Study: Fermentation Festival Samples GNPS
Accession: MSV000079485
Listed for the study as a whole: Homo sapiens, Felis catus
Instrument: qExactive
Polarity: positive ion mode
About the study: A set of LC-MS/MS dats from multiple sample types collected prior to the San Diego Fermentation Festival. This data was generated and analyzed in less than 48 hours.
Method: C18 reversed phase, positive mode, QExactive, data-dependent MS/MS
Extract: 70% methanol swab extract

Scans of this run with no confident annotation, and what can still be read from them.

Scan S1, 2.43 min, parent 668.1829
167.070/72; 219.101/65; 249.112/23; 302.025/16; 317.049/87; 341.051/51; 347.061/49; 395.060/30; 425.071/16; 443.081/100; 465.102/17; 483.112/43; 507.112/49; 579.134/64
Unassigned.

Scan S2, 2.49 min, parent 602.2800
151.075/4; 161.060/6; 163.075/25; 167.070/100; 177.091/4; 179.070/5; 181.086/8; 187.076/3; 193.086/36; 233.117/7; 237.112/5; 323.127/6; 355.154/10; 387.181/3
Unknown.

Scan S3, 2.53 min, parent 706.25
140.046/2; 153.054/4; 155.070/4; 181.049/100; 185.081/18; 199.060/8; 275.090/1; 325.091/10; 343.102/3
Not annotated.
